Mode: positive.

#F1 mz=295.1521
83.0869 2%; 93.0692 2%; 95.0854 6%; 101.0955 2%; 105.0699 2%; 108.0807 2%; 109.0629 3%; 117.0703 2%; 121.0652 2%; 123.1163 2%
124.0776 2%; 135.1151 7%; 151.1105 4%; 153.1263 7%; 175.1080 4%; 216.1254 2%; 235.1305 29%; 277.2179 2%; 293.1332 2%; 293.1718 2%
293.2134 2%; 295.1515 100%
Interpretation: Ion formula probably C14H24NaO5+. This scan alone may not settle the call. (p = 0.80). Elutes at 181 s.
Candidates for C14H24O5 [M+Na]+, with the chance of each: 0.09 CC(=O)OC1CC(C(C)(C)O)C(OC(C)=O)CC1C; 0.03 COC(=O)CCC(CCCCCC(C)=O)OC(C)=O (in silico); 0.88 something else
Assigned peaks: 93.0692: C7H9+; 95.0854: C7H11+; 101.0955: C6H13O+; 105.0699: C8H9+; 109.0629: C5H10NaO+; 117.0703: C9H9+; 121.0652: C8H9O+; 123.1163: C9H15+; 151.1105: C10H15O+; 153.1263: C10H17O+; 175.1080: C10H16NaO+; 235.1305: C12H20NaO3+ (loss of C2H4O2); 295.1515: C14H24NaO5+ precursor

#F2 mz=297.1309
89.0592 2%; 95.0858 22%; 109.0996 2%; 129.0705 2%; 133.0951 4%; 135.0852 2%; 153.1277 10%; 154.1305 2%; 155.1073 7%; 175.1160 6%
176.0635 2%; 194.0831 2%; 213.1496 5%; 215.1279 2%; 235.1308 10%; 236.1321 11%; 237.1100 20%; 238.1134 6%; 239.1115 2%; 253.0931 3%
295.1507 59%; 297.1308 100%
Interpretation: Likely formula C13H22O6 ([M+Na]+, ion C13H22NaO6+). Elutes at 180 s.

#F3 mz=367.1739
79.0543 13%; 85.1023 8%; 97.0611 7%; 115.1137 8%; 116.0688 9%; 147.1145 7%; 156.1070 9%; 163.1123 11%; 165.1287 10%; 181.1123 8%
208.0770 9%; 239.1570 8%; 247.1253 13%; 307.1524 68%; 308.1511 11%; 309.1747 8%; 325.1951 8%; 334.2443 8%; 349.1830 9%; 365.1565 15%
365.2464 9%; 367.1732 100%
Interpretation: Ion formula probably C17H28NaO7+. This scan alone may not settle the call. Elutes at 184 s.

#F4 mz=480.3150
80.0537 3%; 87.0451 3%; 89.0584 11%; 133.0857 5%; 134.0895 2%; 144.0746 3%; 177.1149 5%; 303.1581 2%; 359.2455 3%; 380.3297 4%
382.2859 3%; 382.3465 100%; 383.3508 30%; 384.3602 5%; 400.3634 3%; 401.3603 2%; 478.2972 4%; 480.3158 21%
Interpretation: Likely formula C27H45NO4S ([M+H]+, ion C27H46NO4S+). Class: Steroids and steroid derivatives. (p = 0.75). Elutes at 173 s.
Assigned peaks: 380.3297: C27H42N+ (loss of H4O4S); 382.3465: C27H44N+ (loss of H2O4S); 384.3602: C27H46N+ (loss of O4S); 480.3158: C27H46NO4S+ precursor

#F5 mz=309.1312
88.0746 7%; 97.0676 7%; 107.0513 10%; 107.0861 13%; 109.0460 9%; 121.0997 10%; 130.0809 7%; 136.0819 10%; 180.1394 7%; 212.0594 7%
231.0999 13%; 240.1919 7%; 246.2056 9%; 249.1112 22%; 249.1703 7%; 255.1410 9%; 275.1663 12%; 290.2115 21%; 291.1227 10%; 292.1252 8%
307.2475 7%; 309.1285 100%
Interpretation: Ion formula probably C14H22NaO6+. Elutes at 184 s.

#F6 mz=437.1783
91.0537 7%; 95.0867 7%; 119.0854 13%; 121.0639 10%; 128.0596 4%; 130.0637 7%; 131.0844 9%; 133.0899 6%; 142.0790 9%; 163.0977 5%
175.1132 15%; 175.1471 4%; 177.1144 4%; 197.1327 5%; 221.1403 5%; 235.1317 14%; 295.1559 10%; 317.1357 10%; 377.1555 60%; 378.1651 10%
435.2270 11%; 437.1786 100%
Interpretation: Ion formula probably C20H30NaO9+. (p = 0.74). Elutes at 177 s.
Assigned peaks: 91.0537: C7H7+; 119.0854: C9H11+; 121.0639: C8H9O+; 131.0844: C10H11+; 175.1471: C13H19+; 197.1327: C15H17+; 235.1317: C14H19O3+; 377.1555: C18H26NaO7+ (loss of C2H4O2); 437.1786: C20H30NaO9+ precursor

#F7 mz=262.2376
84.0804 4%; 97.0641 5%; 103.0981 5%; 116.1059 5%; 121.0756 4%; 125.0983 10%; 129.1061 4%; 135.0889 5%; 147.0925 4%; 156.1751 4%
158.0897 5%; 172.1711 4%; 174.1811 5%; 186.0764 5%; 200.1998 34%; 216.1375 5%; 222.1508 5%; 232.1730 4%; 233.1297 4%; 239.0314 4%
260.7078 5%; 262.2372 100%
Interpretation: Ion formula probably C14H32NO3+. Elutes at 167 s.

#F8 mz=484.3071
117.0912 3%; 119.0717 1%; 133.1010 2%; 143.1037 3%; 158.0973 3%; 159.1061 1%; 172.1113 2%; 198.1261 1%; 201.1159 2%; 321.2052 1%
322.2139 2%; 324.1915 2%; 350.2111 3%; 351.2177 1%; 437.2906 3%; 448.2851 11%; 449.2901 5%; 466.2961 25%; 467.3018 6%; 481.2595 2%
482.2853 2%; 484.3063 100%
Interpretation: Ion formula probably C29H42NO5+. (p = 0.81). Elutes at 181 s.
Assigned peaks: 117.0912: C6H13O2+; 133.1010: C10H13+; 172.1113: C12H14N+; 198.1261: C14H16N+; 321.2052: C19H29O4+; 350.2111: C23H28NO2+; 351.2177: C20H31O5+; 437.2906: C28H39NO3+•; 448.2851: C29H38NO3+ (loss of 2 H2O); 466.2961: C29H40NO4+ (loss of H2O); 484.3063: C29H42NO5+ precursor

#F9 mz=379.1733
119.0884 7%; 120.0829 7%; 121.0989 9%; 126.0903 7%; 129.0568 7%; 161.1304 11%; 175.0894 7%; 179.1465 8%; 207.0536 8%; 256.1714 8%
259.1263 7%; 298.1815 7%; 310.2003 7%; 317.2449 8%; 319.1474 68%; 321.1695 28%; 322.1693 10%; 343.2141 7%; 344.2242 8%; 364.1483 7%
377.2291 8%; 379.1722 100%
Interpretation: The ion is C18H28NaO7+. This scan alone may not settle the call. Elutes at 186 s.

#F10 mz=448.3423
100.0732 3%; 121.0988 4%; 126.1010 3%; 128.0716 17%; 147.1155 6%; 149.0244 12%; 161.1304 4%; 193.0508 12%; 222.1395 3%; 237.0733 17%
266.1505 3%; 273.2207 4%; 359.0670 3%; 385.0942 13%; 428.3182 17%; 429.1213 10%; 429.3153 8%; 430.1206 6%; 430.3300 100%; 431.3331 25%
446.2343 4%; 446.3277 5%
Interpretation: The ion is C27H46NO4+. Elutes at 186 s.

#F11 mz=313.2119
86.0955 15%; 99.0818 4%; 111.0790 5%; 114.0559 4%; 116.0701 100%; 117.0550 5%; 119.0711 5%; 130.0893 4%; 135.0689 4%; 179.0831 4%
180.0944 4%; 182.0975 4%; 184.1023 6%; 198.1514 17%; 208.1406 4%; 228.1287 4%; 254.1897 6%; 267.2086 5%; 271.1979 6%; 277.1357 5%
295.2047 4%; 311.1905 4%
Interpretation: Likely formula C16H28N2O4 ([M+H]+, ion C16H29N2O4+). This scan alone may not settle the call. (p = 0.86). Elutes at 165 s.
Candidates for C16H28N2O4 [M+H]+, with the chance of each: 0.07 CCC(C)C(=O)NC(C(=O)N1CCCC1C(=O)O)C(C)CC (in silico); 0.05 CCC(C)C(=O)NC(CC(C)C)C(=O)N1CCCC1C(=O)O (in silico); 0.88 something else
Assigned peaks: 86.0955: C5H12N+; 116.0701: C5H10NO2+; 117.0550: C5H9O3+

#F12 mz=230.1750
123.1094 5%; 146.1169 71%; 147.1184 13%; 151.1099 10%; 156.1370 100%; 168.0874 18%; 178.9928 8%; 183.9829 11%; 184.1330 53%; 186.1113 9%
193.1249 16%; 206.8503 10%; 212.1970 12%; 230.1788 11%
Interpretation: Likely formula C12H23NO3 ([M+H]+, ion C12H24NO3+). Class: Carboxylic acids and derivatives. This scan alone may not settle the call. (p = 0.93). Elutes at 176 s.
Assigned peaks: 146.1169: C7H16NO2+ (loss of C5H8O); 156.1370: C9H18NO+ (loss of C3H6O2); 184.1330: C10H18NO2+ (loss of C2H6O); 186.1113: C9H16NO3+ (loss of C3H8)

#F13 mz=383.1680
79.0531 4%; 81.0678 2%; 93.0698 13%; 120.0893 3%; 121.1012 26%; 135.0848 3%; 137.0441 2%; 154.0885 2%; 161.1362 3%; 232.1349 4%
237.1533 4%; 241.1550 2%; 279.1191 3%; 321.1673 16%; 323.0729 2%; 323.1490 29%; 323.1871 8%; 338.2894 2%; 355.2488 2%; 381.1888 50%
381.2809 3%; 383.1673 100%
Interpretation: Likely formula C17H28O8 ([M+Na]+, ion C17H28NaO8+). Class: Carboxylic acids and derivatives. (p = 0.93). Elutes at 188 s.
Candidates for C17H28O8 [M+Na]+, with the chance of each: 0.24 4,6,8-triacetyloxynonan-2-yl acetate, CC(=O)OC(C)CC(CC(CC(C)OC(C)=O)OC(C)=O)OC(C)=O; 0.23 [5-acetyloxy-3,3-bis(2-acetyloxyethyl)pentyl] acetate, CC(=O)OCCC(CCOC(C)=O)(CCOC(C)=O)CCOC(C)=O; 0.08 [(2R,3R,4R,5S)-3,4,5-triacetyloxynonan-2-yl] acetate, CCCCC(OC(C)=O)C(OC(C)=O)C(OC(C)=O)C(C)OC(C)=O; 0.45 something else
Assigned peaks: 79.0531: C6H7+; 93.0698: C7H9+; 121.1012: C9H13+; 137.0441: C4H9O5+; 241.1550: C15H22NaO+; 279.1191: C13H20NaO5+; 321.1673: C16H26NaO5+ (loss of CH2O3); 323.1490: C17H23O6+ (loss of H5NaO2); 383.1673: C17H28NaO8+ precursor

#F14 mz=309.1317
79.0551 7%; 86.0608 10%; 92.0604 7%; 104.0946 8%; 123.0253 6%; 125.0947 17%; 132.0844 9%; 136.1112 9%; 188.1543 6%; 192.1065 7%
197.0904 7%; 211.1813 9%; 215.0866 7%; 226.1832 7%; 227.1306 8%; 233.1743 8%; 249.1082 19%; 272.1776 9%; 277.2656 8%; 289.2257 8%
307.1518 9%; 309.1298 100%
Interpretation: Ion formula probably C14H22NaO6+. This scan alone may not settle the call. Elutes at 187 s.

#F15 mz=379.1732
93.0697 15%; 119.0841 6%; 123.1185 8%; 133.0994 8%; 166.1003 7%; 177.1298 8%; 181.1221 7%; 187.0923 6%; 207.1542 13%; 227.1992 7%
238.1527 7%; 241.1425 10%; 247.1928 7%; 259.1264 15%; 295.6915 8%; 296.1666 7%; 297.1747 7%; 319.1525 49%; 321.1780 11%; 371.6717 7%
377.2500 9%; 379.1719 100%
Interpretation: The ion is C18H28NaO7+. This scan alone may not settle the call. Elutes at 185 s.

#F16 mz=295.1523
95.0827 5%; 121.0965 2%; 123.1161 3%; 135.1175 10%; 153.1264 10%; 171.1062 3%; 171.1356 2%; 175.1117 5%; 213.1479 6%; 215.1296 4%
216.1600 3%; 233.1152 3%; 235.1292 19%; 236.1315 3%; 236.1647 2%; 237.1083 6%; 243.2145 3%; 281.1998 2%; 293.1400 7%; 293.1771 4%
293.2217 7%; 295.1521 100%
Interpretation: Ion formula probably C14H24NaO5+. (p = 0.57). Elutes at 180 s.
Candidates for C14H24O5 [M+Na]+, with the chance of each: 0.14 CC(=O)OC1CC(C(C)(C)O)C(OC(C)=O)CC1C; 0.86 something else
Assigned peaks: 123.1161: C9H15+; 135.1175: C10H15+; 153.1264: C10H17O+; 175.1117: C12H15O+; 213.1479: C12H21O3+ (loss of C2H3NaO2); 235.1292: C12H20NaO3+ (loss of C2H4O2); 237.1083: C11H18NaO4+ (loss of C3H6O); 295.1521: C14H24NaO5+ precursor

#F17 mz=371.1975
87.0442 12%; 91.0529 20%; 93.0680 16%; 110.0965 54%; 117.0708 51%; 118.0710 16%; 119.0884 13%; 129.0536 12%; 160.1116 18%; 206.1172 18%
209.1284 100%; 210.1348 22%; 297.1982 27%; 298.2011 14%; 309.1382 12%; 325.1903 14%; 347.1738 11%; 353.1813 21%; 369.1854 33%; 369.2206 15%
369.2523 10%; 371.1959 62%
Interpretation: The ion is C21H27N2O4+. This scan alone may not settle the call. Elutes at 181 s.

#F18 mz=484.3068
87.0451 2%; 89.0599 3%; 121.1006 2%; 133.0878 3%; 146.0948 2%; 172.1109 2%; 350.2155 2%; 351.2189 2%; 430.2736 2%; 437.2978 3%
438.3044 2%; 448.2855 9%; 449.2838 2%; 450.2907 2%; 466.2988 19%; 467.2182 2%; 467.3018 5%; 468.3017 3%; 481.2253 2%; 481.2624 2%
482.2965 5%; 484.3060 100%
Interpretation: Ion formula probably C29H42NO5+. This scan alone may not settle the call. Elutes at 183 s.

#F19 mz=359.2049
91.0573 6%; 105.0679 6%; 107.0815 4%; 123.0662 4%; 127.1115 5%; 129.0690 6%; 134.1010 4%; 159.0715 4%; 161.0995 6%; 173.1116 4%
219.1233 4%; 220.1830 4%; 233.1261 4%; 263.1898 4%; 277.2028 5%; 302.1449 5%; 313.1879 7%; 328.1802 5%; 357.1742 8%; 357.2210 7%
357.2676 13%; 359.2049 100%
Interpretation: Ion formula probably C22H31O2S+. This scan alone may not settle the call. Elutes at 175 s.

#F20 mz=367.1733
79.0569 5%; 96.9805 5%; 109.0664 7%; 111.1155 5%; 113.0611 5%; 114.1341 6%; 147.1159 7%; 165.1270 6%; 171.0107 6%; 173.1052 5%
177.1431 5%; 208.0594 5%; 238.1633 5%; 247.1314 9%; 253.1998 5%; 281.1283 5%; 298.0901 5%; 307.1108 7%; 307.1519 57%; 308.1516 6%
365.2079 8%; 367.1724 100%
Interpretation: Ion formula probably C17H28NaO7+. (p = 0.59). Elutes at 182 s.
Assigned peaks: 147.1159: C11H15+; 165.1270: C11H17O+; 307.1519: C15H24NaO5+ (loss of C2H4O2); 367.1724: C17H28NaO7+ precursor

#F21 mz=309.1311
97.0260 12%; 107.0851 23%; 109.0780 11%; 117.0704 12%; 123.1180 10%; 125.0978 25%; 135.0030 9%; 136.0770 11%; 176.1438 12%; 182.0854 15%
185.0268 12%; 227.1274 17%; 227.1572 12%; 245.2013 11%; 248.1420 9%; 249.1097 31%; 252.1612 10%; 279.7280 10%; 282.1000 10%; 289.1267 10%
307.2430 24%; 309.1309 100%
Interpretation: Ion formula probably C14H22NaO6+. Elutes at 188 s.

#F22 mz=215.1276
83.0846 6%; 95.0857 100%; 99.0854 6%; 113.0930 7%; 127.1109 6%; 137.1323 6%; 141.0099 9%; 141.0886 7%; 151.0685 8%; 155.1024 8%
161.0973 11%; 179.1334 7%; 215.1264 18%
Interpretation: Likely formula C11H18O4 ([M+H]+, ion C11H19O4+). This scan alone may not settle the call. (p = 0.82). Elutes at 179 s.
Candidates for C11H18O4 [M+H]+, with the chance of each: 0.09 [2-(acetyloxymethyl)cyclopentyl]methyl acetate, CC(=O)OCC1CCCC1COC(C)=O; 0.05 [1-(acetyloxymethyl)cyclopentyl]methyl acetate, CC(=O)OCC1(COC(C)=O)CCCC1; 0.03 [(1R,2R)-2-acetyloxycycloheptyl] acetate, CC(=O)OC1CCCCCC1OC(C)=O; 0.83 something else
Assigned peaks: 83.0846: C6H11+; 95.0857: C7H11+; 127.1109: C8H15O+ (loss of C3H4O3); 137.1323: C10H17+ (loss of CH2O4); 215.1264: C11H19O4+ precursor

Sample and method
Organism or sample type: Homo sapiens
Instrument: maXis
Extract: 90% ethanol
Material: feces (swab extract)
Project: AMG 500 09202016
